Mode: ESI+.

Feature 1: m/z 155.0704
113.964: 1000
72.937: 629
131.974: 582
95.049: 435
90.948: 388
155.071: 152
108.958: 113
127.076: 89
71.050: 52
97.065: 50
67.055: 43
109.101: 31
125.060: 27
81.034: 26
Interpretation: The ion is C8H11O3+. Much of the strong signal is not assigned to this ion. RT 4.9 min.

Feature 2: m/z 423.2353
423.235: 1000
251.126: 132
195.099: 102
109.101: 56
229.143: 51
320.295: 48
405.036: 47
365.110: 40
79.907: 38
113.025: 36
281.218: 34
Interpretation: Best ion formula, uncertain: C21H36NaO7+. A better scan would help confirm this. (p = 0.69). RT 5.3 min.
Peaks: 109.101: C8H13+ | 195.099: C9H16NaO3+ | 229.143: C12H21O4+ | 251.126: C12H20NaO4+ | 423.235: C21H36NaO7+ precursor

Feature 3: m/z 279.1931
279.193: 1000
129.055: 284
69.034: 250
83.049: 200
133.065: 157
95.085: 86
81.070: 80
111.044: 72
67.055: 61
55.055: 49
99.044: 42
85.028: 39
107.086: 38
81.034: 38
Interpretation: Best ion formula, uncertain: C15H28NaO3+. This ion alone may not settle the call. (p = 0.63). RT 5.6 min.
Peaks: 55.055: C4H7+ | 67.055: C5H7+ | 69.034: C4H5O+ | 81.034: C5H5O+ | 81.070: C6H9+ | 83.049: C5H7O+ | 85.028: C4H5O2+ | 95.085: C7H11+ | 99.044: C5H7O2+ | 107.086: C8H11+ | 111.044: C6H7O2+ | 129.055: C6H9O3+ | 279.193: C15H28NaO3+ precursor

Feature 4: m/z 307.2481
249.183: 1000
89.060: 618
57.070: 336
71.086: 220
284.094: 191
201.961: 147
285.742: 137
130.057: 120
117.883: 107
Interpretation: Ion C16H35O5+, likely [M+H]+ of C16H34O5; structure open. RT 5.5 min.

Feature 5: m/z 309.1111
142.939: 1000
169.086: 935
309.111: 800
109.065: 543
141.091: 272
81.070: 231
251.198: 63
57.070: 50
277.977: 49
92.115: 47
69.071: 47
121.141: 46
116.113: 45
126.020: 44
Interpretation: Fragments with one fitting formula: 141.091 C8H13O2+, 109.065 C7H9O+, 81.070 C6H9+. No confident formula. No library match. RT 5.3 min.

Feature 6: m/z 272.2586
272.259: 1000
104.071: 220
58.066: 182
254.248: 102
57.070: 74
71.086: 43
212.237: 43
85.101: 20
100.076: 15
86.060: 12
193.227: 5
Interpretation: Likely 2-(Dodecyldimethylammonio)acetate, CCCCCCCCCCCC[N+](C)(C)CC(=O)[O-] or a close isomer (C16H33NO2, [M+H]+). (p = 0.81). RT 5.2 min.
Peaks: 57.070: C4H9+ | 58.066: C3H8N+ | 71.086: C5H11+ | 85.101: C6H13+ | 86.060: C4H8NO+ | 100.076: C5H10NO+ | 104.071: C4H10NO2+ | 212.237: C14H30N+ (loss of C2H4O2) | 254.248: C16H32NO+ (loss of H2O) | 272.259: C16H34NO2+ precursor
Chance of each structure for C16H33NO2 [M+H]+: 0.81 2-(Dodecyldimethylammonio)acetate, CCCCCCCCCCCC[N+](C)(C)CC(=O)[O-] | 0.19 other

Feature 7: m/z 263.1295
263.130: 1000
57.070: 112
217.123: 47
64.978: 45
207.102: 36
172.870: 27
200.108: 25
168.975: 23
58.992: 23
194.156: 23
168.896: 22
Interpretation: Neutral losses: CH2O2 to 217.123. Fragments with one fitting formula: 57.070 C4H9+. No confident formula. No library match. RT 5.1 min.

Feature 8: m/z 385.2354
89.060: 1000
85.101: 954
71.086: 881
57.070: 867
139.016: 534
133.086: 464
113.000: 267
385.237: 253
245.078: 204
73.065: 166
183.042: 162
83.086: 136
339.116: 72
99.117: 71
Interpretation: Best ion formula, uncertain: C22H34NaO4+. A better scan would help confirm this. (p = 0.75). RT 5.3 min.
Peaks: 57.070: C4H9+ | 71.086: C5H11+ | 73.065: C4H9O+ | 83.086: C6H11+ | 85.101: C6H13+ | 99.117: C7H15+ | 183.042: C10H8NaO2+ | 245.078: C12H14NaO4+ | 385.237: C22H34NaO4+ precursor

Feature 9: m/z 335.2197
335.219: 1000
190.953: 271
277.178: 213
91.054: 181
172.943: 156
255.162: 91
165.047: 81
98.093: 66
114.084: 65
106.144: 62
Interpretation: Ion C18H32NaO4+, likely [M+Na]+ of C18H32O4; structure open. RT 5.2 min.

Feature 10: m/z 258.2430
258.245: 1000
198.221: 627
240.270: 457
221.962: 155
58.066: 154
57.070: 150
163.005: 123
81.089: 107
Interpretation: Ion C15H32NO2+, likely [M+H]+ of C15H31NO2; structure open. (p = 0.87). RT 5.2 min.
Peaks: 57.070: C4H9+ | 58.066: C3H8N+ | 198.221: C13H28N+ (loss of C2H4O2) | 258.245: C15H32NO2+ precursor
Chance of each structure for C15H31NO2 [M+H]+: 0.12 methyl 2-(decylamino)-2-methylpropanoate, CCCCCCCCCCNC(C)(C)C(=O)OC | 0.05 3-(dodecylamino)propanoic acid, CCCCCCCCCCCCNCCC(=O)O | 0.83 other

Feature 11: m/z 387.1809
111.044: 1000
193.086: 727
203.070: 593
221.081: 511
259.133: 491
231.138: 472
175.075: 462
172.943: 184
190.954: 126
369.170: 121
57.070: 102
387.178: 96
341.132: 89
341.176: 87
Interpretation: Ion C22H27O6+, likely [M+H]+ of C22H26O6; structure open. (p = 0.72). RT 5.8 min.
Peaks: 57.070: C4H9+ | 111.044: C6H7O2+ | 175.075: C11H11O2+ | 193.086: C11H13O3+ | 203.070: C12H11O3+ | 221.081: C12H13O4+ | 231.138: C15H19O2+ | 259.133: C16H19O3+ | 341.176: C21H25O4+ (loss of CH2O2) | 369.170: C22H25O5+ (loss of H2O) | 387.178: C22H27O6+ precursor

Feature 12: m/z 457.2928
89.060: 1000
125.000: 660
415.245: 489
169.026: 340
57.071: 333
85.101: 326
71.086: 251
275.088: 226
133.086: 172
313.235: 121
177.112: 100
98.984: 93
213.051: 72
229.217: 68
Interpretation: Tentatively CCCCCCCCCCCCCOCCOCCOCCOCCOP(=O)(O)O or a related isomer (C21H45O8P, [M+H]+). Likely class: Organic phosphoric acids and derivatives. (p = 0.51). RT 5.9 min.
Peaks: 57.071: C4H9+ | 71.086: C5H11+ | 85.101: C6H13+ | 89.060: C4H9O2+ | 98.984: H4O4P+ | 125.000: C2H6O4P+ | 133.086: C6H13O3+ | 169.026: C4H10O5P+ | 177.112: C8H17O4+ | 229.217: C14H29O2+ | 275.088: C8H20O8P+ | 415.245: C18H40O8P+ (loss of C3H6)
Chance of each structure for C21H45O8P [M+H]+: 0.32 CCCCCCCCCCCCCOCCOCCOCCOCCOP(=O)(O)O | 0.03 CC(C)CCCCCCCCCCOCCOCCOCCOCCOP(=O)(O)O (in silico) | 0.65 other

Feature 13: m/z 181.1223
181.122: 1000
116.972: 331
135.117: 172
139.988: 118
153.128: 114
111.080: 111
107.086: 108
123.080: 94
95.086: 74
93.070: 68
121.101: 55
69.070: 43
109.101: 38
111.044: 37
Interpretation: The ion is C11H17O2+. (p = 0.97). RT 5.3 min.
Peaks: 69.070: C5H9+ | 93.070: C7H9+ (loss of C4H8O2) | 95.086: C7H11+ (loss of C4H6O2) | 107.086: C8H11+ (loss of C3H6O2) | 109.101: C8H13+ (loss of C3H4O2) | 111.044: C6H7O2+ (loss of C5H10) | 111.080: C7H11O+ (loss of C4H6O) | 121.101: C9H13+ (loss of C2H4O2) | 123.080: C8H11O+ (loss of C3H6O) | 135.117: C10H15+ (loss of CH2O2) | 153.128: C10H17O+ (loss of CO) | 181.122: C11H17O2+ precursor

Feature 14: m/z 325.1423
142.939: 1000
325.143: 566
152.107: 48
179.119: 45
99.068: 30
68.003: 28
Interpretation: Best ion formula, uncertain: C18H22NaO4+. This ion alone may not settle the call. Much of the strong signal is not assigned to this ion. RT 5.8 min.

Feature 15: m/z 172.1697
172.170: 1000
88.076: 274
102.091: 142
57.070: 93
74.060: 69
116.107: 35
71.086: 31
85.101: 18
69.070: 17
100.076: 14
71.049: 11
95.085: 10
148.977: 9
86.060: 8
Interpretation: Likely Decanamide, CCCCCCCCCC(N)=O (C10H21NO, [M+H]+). Likely class: Fatty Acyls. (p = 0.74). RT 5.1 min.
Peaks: 57.070: C4H9+ (piece *CCCC) | 69.070: C5H9+ | 71.086: C5H11+ (piece *CCCCC) | 74.060: C3H8NO+ (loss of C7H14) | 85.101: C6H13+ (piece *CCCCCC) | 88.076: C4H10NO+ (piece *CCCC(N)=O) | 100.076: C5H10NO+ (piece *CCCCC(N)=O) | 102.091: C5H12NO+ (piece *CCCCC(N)=O) | 116.107: C6H14NO+ (piece *CCCCCC(N)=O) | 172.170: C10H22NO+ precursor
Chance of each structure for C10H21NO [M+H]+: 0.74 Decanamide, CCCCCCCCCC(N)=O | 0.26 other

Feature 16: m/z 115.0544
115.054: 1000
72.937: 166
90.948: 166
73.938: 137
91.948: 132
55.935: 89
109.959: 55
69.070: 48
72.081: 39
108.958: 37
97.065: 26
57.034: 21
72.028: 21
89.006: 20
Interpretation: No confident formula. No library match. RT 5.6 min.

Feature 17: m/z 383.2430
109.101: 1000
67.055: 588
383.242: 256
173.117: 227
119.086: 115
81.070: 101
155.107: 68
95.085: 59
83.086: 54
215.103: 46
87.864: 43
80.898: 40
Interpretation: Best ion formula, uncertain: C21H35O6+. A better scan would help confirm this. (p = 0.88). RT 5.4 min.
Peaks: 67.055: C5H7+ | 81.070: C6H9+ | 83.086: C6H11+ | 95.085: C7H11+ | 109.101: C8H13+ | 119.086: C9H11+ | 155.107: C9H15O2+ | 173.117: C9H17O3+ | 383.242: C21H35O6+ precursor

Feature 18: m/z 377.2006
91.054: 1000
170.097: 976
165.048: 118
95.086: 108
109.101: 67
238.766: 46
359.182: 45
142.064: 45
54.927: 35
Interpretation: Formula candidates: C19H29N4O2S+ 0.72. If right, neutral C19H28N4O2S, [M+H]+. Under C19H29N4O2S+: main product ions: 170.097 C12H12N+, 165.048 C8H9N2S+, 142.064 C10H8N+, 109.101 C8H13+, 95.086 C7H11+, 91.054 C7H7+. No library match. RT 4.9 min.

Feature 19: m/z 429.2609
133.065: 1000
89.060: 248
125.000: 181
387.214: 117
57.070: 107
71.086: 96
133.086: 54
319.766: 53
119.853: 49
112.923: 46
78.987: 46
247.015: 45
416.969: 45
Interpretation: Best ion formula, uncertain: C24H38NaO5+. This ion alone may not settle the call. (p = 0.62). RT 5.2 min.
Peaks: 57.070: C4H9+ | 71.086: C5H11+ | 133.065: C9H9O+ | 387.214: C21H32NaO5+ (loss of C3H6)

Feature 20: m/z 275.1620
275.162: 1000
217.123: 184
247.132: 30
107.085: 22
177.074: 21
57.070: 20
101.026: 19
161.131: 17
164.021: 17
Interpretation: Best ion formula, uncertain: C15H24NaO3+. RT 5.0 min.

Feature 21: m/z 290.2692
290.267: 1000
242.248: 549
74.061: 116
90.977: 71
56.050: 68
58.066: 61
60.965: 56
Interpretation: Formula candidates: C16H36NO3+ 0.81. Under C16H36NO3+: assigned ions: 242.248 C15H32NO+, 74.061 C3H8NO+, 58.066 C3H8N+, 56.050 C3H6N+. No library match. RT 5.2 min.

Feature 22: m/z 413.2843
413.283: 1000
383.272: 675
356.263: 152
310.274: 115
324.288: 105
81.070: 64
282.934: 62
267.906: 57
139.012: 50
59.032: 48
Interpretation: Fragments with one fitting formula: 81.070 C6H9+. Formula candidates: C30H37O+ 0.46. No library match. RT 5.6 min.

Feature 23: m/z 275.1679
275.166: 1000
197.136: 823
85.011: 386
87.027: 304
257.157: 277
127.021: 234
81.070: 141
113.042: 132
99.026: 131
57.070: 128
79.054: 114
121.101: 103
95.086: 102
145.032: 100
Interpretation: Best ion formula, uncertain: C14H27O3S+. (p = 0.90). RT 5.1 min.
Peaks: 57.070: C4H9+ | 79.054: C6H7+ | 81.070: C6H9+ | 85.011: C4H5S+ | 87.027: C4H7S+ | 95.086: C7H11+ | 99.026: C5H7S+ | 113.042: C6H9S+ | 121.101: C9H13+ | 127.021: C6H7OS+ | 145.032: C6H9O2S+ | 197.136: C12H21S+ (loss of C2H6O3) | 257.157: C14H25O2S+ (loss of H2O) | 275.166: C14H27O3S+ precursor

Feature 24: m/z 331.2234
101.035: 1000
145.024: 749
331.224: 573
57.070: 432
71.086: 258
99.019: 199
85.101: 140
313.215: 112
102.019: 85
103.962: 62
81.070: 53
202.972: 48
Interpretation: Best ion formula, uncertain: C19H32NaO3+. This ion alone may not settle the call. RT 5.8 min.

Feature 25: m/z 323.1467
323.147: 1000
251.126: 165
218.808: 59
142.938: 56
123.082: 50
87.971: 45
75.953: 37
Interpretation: Best ion formula, uncertain: C15H24NaO6+. RT 5.3 min.

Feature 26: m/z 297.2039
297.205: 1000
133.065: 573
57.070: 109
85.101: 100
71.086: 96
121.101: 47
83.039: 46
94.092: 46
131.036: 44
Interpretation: Fragments with one fitting formula: 85.101 C6H13+, 71.086 C5H11+, 57.070 C4H9+. Formula candidates: C15H30NaO4+ 0.12. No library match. RT 5.1 min.

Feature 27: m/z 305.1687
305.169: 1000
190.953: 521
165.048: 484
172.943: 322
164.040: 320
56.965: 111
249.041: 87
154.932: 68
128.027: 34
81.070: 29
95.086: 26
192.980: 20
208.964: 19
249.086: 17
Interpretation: Fragments with one fitting formula: 95.086 C7H11+, 81.070 C6H9+. No confident formula. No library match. RT 5.7 min.

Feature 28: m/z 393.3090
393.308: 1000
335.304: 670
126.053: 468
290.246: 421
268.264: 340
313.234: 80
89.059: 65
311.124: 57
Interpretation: Likely Myristamidopropyl betaine, CCCCCCCCCCCCCC(=O)NCCC[N+](C)(C)CC(=O)[O-] or a close isomer (C21H42N2O3, [M+Na]+). (p = 0.74). RT 5.6 min.
Peaks: 126.053: C4H9NNaO2+ | 268.264: C17H34NO+ | 290.246: C17H33NNaO+ | 335.304: C19H40N2NaO+ (loss of C2H2O2) | 393.308: C21H42N2NaO3+ precursor
Chance of each structure for C21H42N2O3 [M+Na]+: 0.74 Myristamidopropyl betaine, CCCCCCCCCCCCCC(=O)NCCC[N+](C)(C)CC(=O)[O-] | 0.26 other

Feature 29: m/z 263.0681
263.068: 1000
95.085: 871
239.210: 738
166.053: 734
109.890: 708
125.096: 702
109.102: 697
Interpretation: Best ion formula, uncertain: C15H12NaO3+. This ion alone may not settle the call. RT 5.2 min.

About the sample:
Source given for the study: environmental samples
MS platform: Q Exactive
Preparation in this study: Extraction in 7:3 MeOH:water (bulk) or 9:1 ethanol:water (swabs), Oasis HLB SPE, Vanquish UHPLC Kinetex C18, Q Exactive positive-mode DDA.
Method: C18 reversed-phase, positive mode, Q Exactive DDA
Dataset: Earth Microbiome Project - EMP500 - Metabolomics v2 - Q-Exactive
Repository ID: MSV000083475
